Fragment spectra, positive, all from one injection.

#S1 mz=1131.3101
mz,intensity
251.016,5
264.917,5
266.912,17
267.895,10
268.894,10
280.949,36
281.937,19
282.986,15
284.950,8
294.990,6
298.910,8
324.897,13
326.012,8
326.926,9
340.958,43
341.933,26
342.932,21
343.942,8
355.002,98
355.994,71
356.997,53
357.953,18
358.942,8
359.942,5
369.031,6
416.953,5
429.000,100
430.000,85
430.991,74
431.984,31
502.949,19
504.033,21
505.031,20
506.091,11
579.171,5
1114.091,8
Reads as siloxane background ion. A better scan would help confirm this. It comes off at 25.3 min.

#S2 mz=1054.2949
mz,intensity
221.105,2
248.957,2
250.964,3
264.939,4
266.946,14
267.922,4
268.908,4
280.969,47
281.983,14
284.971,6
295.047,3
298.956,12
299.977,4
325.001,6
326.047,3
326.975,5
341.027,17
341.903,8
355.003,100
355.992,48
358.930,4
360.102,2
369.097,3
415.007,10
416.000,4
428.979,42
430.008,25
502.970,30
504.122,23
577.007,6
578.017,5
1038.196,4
Reads as siloxane background ion. A better scan would help confirm this. It comes off at 24.9 min.

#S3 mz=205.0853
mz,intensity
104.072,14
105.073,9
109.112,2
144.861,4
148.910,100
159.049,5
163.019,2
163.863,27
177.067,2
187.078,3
Ion formula C12H13O3+; adduct and structure open. A better scan would help confirm this. Some main peaks are unassigned, so the spectrum may be mixed. It comes off at 24.8 min.

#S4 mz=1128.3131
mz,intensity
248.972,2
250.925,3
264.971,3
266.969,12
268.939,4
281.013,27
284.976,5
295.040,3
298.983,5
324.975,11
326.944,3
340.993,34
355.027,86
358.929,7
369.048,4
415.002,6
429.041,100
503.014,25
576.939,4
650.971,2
Reads as siloxane background ion. A better scan would help confirm this. It comes off at 25.3 min.

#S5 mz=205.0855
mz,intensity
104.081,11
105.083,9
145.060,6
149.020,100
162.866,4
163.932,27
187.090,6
Best ion formula, uncertain: C12H13O3+. Some main peaks are unassigned, so the spectrum may be mixed. It comes off at 25.2 min.

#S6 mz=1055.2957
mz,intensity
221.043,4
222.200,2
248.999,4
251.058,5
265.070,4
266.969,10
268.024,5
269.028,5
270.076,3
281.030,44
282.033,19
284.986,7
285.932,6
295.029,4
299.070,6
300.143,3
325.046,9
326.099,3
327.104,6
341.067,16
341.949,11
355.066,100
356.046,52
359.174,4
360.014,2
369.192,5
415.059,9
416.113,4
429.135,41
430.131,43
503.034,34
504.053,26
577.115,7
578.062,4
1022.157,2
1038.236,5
Reads as siloxane background ion. A better scan would help confirm this. It comes off at 25.1 min.

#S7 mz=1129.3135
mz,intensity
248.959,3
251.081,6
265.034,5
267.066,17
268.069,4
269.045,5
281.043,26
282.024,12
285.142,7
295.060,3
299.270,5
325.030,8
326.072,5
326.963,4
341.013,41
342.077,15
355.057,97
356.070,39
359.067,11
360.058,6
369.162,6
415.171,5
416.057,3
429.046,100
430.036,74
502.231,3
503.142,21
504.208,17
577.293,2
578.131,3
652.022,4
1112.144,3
Reads as siloxane background ion. A better scan would help confirm this. It comes off at 25.5 min.

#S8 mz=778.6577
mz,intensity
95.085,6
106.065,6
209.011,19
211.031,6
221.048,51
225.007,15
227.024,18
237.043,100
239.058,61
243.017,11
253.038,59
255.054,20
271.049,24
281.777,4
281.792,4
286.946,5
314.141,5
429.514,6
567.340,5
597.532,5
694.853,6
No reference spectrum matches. No formula scored well. Small ions: 106.065 C7H8N+, 95.085 C7H11+. It comes off at 25.2 min.

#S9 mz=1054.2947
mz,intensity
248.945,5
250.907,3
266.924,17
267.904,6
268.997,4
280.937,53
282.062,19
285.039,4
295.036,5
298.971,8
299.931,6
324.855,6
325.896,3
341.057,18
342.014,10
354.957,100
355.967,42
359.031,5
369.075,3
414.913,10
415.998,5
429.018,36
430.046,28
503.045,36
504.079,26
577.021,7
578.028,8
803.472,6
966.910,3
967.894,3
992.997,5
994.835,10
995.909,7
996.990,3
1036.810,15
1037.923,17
Reads as siloxane background ion. A better scan would help confirm this. It comes off at 25.3 min.

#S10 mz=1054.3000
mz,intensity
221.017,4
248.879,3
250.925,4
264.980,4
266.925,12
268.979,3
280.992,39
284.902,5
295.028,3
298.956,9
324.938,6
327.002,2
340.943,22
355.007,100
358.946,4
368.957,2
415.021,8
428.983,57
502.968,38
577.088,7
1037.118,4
Reads as siloxane background ion. A better scan would help confirm this. It comes off at 25.1 min.

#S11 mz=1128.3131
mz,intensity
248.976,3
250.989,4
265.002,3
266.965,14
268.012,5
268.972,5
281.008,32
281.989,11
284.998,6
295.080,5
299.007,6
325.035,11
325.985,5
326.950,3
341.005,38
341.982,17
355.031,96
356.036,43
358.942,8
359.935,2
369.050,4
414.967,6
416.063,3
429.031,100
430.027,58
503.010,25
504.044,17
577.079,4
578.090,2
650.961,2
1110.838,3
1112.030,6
Reads as siloxane background ion. A better scan would help confirm this. It comes off at 25.3 min.

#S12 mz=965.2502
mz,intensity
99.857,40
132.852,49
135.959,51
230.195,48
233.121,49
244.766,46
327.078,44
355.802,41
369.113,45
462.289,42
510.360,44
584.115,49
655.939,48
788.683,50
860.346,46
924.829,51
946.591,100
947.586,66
Best ion formula, uncertain: C43H49O25+. Another ion of the same compound would help confirm this. It comes off at 24.6 min.

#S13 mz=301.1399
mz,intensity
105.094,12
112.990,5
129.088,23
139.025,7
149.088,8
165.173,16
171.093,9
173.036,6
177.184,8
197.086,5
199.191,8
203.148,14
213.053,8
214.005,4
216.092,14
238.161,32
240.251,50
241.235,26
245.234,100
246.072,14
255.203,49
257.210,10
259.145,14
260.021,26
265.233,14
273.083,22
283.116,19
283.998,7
Ion formula C16H22NaO4+; adduct and structure open. Another ion of the same compound would help confirm this. Some main peaks are unassigned, so the spectrum may be mixed. It comes off at 25.3 min.

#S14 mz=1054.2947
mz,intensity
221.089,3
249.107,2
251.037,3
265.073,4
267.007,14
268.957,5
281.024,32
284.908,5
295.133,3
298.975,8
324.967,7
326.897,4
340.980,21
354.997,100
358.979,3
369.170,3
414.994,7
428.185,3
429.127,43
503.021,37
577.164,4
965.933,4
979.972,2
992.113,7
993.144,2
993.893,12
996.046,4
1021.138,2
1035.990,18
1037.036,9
Reads as siloxane background ion. A better scan would help confirm this. It comes off at 25.3 min.

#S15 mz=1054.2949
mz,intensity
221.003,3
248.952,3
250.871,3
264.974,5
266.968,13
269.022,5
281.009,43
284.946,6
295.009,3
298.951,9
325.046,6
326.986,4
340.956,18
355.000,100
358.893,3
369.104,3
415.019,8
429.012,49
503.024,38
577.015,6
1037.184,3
Reads as siloxane background ion. A better scan would help confirm this. It comes off at 24.9 min.

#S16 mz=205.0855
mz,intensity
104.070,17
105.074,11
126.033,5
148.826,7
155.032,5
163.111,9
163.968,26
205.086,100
Best ion formula, uncertain: C12H13O3+. A better scan would help confirm this. It comes off at 25.1 min.

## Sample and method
Instrument: LTQ Velos ETD
Method: LC-MS/MS lipidomics, positive mode
Run type: blank
Project: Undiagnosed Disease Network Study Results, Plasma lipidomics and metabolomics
